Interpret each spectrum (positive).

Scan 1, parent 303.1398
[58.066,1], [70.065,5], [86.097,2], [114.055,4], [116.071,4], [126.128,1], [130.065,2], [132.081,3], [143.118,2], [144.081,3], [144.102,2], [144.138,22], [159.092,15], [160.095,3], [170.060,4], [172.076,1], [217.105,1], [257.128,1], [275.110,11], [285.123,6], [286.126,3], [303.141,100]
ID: Precursor loses C2H4 to 275.110. By mass alone: 86.097 C5H12N+, 70.065 C4H8N+. Often a marker: 70.065 (proline immonium); isomers are possible. Formula: undetermined. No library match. Retention 155 s.

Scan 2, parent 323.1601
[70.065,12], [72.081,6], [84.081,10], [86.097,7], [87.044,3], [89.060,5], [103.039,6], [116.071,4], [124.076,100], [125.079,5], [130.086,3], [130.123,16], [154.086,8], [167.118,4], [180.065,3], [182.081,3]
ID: Tentative composition C16H23N2O5+. A better scan would help confirm this. Retention 150 s.

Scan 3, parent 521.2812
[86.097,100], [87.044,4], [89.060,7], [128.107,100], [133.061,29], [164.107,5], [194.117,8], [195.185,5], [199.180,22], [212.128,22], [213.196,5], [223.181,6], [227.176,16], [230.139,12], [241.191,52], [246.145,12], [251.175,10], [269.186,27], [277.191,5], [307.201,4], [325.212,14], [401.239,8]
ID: Ion C22H41N4O10+, likely [M+H]+ of C22H40N4O10; structure open. Retention 155 s.

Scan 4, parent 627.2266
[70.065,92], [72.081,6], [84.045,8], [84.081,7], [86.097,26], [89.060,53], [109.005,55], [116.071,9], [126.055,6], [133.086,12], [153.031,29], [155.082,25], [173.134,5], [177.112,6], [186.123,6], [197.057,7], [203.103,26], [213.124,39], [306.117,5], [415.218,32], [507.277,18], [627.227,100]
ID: By mass alone: 155.082 C7H11N2O2+, 126.055 C6H8NO2+, 116.071 C5H10NO2+, 89.060 C4H9O2+, 86.097 C5H12N+, 84.081 C5H10N+, 84.045 C4H6NO+, 70.065 C4H8N+. Often a marker: 89.060 (polyethylene glycol unit), 86.097 (leucine or isoleucine immonium), 70.065 (proline immonium); isomers are possible. Formula: undetermined. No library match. Retention 159 s.

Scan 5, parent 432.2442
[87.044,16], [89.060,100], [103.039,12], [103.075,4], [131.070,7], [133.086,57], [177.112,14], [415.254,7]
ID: Peaks explained: 177.112 C8H17O4+, 131.070 C6H11O3+, 103.039 C4H7O3+, 89.060 C4H9O2+, 87.044 C4H7O2+. Tentative composition C17H38NO11+. Retention 151 s.
Chance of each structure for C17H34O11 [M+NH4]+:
  O=C(O)OCCOCCOCCOCCOCCOCCOCCOCCO: 0.49
  none of these: 0.51

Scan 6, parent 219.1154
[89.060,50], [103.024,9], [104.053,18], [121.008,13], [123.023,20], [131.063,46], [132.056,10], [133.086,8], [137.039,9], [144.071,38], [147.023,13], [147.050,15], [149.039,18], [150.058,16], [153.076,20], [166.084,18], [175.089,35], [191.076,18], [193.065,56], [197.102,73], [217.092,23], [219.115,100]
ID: By mass alone: 89.060 C4H9O2+. Often a marker: 89.060 (polyethylene glycol unit); isomers are possible. Formula: undetermined. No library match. Retention 154 s.

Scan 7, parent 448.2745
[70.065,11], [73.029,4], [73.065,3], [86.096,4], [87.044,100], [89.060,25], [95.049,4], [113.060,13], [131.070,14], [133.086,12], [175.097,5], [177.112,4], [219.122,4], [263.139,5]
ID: Assigned ions: 89.060 C4H9O2+, 87.044 C4H7O2+. Tentative composition C18H42NO11+. Retention 148 s.

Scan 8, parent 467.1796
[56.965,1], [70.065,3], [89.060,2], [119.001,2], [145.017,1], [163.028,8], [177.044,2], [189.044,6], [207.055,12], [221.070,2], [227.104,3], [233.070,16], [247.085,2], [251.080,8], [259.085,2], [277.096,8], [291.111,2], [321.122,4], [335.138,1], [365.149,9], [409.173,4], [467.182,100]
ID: Precursor loses C6H10O4 to 321.122. By mass alone: 89.060 C4H9O2+, 70.065 C4H8N+. Often a marker: 70.065 (proline immonium); isomers are possible. Formula: undetermined. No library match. Retention 155 s.

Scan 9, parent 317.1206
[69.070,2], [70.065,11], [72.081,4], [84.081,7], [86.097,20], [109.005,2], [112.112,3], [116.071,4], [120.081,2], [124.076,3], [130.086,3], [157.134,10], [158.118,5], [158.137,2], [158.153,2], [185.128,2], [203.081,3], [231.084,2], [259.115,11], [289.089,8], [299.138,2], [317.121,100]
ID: Precursor loses C2H4 to 289.089. By mass alone: 158.118 C8H16NO2+, 124.076 C7H10NO+, 116.071 C5H10NO2+, 112.112 C7H14N+, 86.097 C5H12N+, 84.081 C5H10N+, 72.081 C4H10N+, 70.065 C4H8N+. Often a marker: 86.097 (leucine or isoleucine immonium), 84.081 (lysine or pipecolate immonium), 70.065 (proline immonium); isomers are possible. Formula: undetermined. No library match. Retention 159 s.

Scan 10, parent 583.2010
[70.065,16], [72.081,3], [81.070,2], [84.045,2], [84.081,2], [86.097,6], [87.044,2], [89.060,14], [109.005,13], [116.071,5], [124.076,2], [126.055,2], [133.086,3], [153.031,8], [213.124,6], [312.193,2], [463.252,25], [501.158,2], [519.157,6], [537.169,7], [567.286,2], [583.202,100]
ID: By mass alone: 124.076 C7H10NO+, 116.071 C5H10NO2+, 89.060 C4H9O2+, 87.044 C4H7O2+, 86.097 C5H12N+, 84.081 C5H10N+, 72.081 C4H10N+, 70.065 C4H8N+. Often a marker: 89.060 (polyethylene glycol unit), 86.097 (leucine or isoleucine immonium), 70.065 (proline immonium); isomers are possible. Formula: undetermined. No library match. Retention 151 s.

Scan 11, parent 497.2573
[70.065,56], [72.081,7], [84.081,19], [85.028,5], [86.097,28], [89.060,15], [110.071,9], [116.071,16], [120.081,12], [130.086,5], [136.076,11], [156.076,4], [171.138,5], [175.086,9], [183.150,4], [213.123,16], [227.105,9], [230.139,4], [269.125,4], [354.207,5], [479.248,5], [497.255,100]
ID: By mass alone: 136.076 C8H10NO+, 120.081 C8H10N+, 116.071 C5H10NO2+, 110.071 C5H8N3+, 89.060 C4H9O2+, 86.097 C5H12N+, 84.081 C5H10N+, 70.065 C4H8N+. Often a marker: 136.076 (tyrosine immonium), 120.081 (phenylalanine immonium), 110.071 (histidine immonium); isomers are possible. Tentative formulas, best first: C27H37N4O3S+ 0.14. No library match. Retention 152 s.

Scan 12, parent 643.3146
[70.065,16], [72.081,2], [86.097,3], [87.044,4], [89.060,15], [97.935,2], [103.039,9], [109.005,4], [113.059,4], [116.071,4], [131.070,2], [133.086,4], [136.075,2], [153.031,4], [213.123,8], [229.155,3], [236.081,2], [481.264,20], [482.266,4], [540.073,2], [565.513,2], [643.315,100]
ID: By mass alone: 131.070 C6H11O3+, 116.071 C5H10NO2+, 113.059 C6H9O2+, 103.039 C4H7O3+, 89.060 C4H9O2+, 87.044 C4H7O2+, 86.097 C5H12N+, 70.065 C4H8N+. Often a marker: 89.060 (polyethylene glycol unit), 86.097 (leucine or isoleucine immonium), 70.065 (proline immonium); isomers are possible. Formula: undetermined. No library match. Retention 152 s.

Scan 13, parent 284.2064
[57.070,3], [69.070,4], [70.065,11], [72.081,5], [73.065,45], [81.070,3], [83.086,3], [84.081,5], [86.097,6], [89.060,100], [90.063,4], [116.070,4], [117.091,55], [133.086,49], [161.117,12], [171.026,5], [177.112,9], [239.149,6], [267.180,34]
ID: Precursor loses NH3 to 267.180. Peaks explained: 267.180 C12H27O6+, 239.149 C10H23O6+, 117.091 C6H13O2+, 89.060 C4H9O2+, 73.065 C4H9O+. Tentatively 3,6,9,12,15-Pentaoxaheptadecan-1-ol, CCOCCOCCOCCOCCOCCO (C12H26O6, [M+NH4]+). Class: Organooxygen compounds. Retention 150 s.
Chance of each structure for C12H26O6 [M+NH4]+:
  3,6,9,12,15-Pentaoxaheptadecan-1-ol, CCOCCOCCOCCOCCOCCO: 0.61
  none of these: 0.39

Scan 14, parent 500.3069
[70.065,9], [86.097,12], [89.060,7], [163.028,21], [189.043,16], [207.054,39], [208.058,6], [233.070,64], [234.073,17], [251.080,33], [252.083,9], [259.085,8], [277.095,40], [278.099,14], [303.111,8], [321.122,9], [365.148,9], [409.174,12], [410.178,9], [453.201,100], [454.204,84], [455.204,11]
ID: Tentative composition C23H42N5O7+. A better scan would help confirm this. Some main peaks are unassigned, so the spectrum may be mixed. Retention 153 s.

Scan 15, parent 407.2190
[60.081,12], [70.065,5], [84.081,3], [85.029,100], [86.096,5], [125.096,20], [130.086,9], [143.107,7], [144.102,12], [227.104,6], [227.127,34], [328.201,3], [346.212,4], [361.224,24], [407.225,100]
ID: By mass alone: 144.102 C7H14NO2+, 143.107 C8H15O2+, 130.086 C6H12NO2+, 125.096 C8H13O+, 86.096 C5H12N+, 85.029 C4H5O2+, 70.065 C4H8N+, 60.081 C3H10N+. Often a marker: 85.029 (the acylcarnitine marker); isomers are possible. Formula: undetermined. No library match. Retention 155 s.

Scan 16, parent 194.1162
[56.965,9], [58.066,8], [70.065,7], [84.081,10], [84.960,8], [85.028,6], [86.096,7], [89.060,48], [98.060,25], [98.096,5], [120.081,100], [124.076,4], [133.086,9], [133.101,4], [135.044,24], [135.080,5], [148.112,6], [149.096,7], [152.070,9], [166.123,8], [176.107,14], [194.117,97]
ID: Precursor loses H2O to 176.107. By mass alone: 166.123 C10H16NO+, 149.096 C10H13O+, 120.081 C8H10N+, 98.060 C5H8NO+, 89.060 C4H9O2+, 84.081 C5H10N+, 70.065 C4H8N+, 58.066 C3H8N+. Often a marker: 120.081 (phenylalanine immonium), 89.060 (polyethylene glycol unit); isomers are possible. Formula: undetermined. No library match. Retention 152 s.

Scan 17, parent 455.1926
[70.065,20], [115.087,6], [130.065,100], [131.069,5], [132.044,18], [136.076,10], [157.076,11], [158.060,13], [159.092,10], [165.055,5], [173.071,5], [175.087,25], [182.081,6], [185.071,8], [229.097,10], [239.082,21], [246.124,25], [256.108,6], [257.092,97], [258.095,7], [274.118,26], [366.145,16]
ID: Assigned ions: 274.118 C14H16N3O3+, 257.092 C14H13N2O3+, 246.124 C13H16N3O2+, 239.082 C14H11N2O2+, 175.087 C10H11N2O+, 130.065 C9H8N+. Ion C23H27N4O6+, likely [M+H]+ of C23H26N4O6; structure open. Retention 158 s.

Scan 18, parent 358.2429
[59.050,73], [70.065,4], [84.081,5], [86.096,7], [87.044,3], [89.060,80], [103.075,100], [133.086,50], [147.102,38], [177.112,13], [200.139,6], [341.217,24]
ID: Precursor loses NH3 to 341.217. Assigned ions: 103.075 C5H11O2+, 89.060 C4H9O2+, 59.050 C3H7O+. [M+NH4]+ of C15H32O8, probably COCCOCCOCCOCCOCCOCCOCCO. Class: Organooxygen compounds. Retention 156 s.
Chance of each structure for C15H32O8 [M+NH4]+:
  COCCOCCOCCOCCOCCOCCOCCO: 0.79
  none of these: 0.21

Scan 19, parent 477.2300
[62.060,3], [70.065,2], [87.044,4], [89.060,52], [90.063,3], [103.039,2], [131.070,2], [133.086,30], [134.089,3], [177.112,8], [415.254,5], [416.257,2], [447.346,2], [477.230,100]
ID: Tentative composition C21H34N4NaO7+. This ion alone may not settle the call. Retention 153 s.

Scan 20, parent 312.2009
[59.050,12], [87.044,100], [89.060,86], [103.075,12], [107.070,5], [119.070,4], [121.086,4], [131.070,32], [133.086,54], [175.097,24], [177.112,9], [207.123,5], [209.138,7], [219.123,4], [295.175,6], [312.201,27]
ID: Fragment formulas: 89.060 C4H9O2+, 87.044 C4H7O2+. Ion C13H30NO7+, likely [M+NH4]+ of C13H26O7; structure open. Retention 147 s.
Chance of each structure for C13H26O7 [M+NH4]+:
  COCCOCCOCCOCCOCCC(=O)OC: 0.29
  OCCOCCOCCOCCOCCOCC1CO1: 0.04
  COCCOCCOCCOCCOCCOCC=O: 0.04
  none of these: 0.63

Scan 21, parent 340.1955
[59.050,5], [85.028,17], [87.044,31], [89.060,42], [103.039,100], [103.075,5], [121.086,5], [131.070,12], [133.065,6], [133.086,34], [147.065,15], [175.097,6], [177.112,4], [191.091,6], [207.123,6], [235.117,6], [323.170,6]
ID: Assigned ions: 147.065 C6H11O4+, 131.070 C6H11O3+, 103.039 C4H7O3+, 89.060 C4H9O2+, 87.044 C4H7O2+, 85.028 C4H5O2+. Tentatively 1,4,7,10,13,16,19-heptaoxacyclohenicosan-2-one, O=C1COCCOCCOCCOCCOCCOCCO1 (C14H26O8, [M+NH4]+). Retention 153 s.
Chance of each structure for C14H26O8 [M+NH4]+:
  1,4,7,10,13,16,19-heptaoxacyclohenicosan-2-one, O=C1COCCOCCOCCOCCOCCOCCO1: 0.64
  none of these: 0.36

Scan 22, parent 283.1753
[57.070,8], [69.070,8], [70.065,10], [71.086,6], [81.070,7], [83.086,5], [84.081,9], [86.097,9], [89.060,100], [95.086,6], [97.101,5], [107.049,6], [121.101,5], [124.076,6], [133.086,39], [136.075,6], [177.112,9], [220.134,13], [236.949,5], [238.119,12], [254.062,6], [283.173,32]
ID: Main product ions: 177.112 C8H17O4+, 89.060 C4H9O2+, 69.070 C5H9+, 57.070 C4H9+. Tentatively Hexaethylene glycol, OCCOCCOCCOCCOCCOCCO (C12H26O7, [M+H]+). Class: Organooxygen compounds. Retention 158 s.
Chance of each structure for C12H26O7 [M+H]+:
  Hexaethylene glycol, OCCOCCOCCOCCOCCOCCO: 0.58
  none of these: 0.42

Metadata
Organism: Homo sapiens
Acquired on: Q Exactive
Study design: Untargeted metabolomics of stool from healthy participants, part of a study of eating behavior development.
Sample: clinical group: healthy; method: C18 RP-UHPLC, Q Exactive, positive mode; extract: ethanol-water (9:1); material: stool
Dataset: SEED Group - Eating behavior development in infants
Keywords: Metabolomics
Accession: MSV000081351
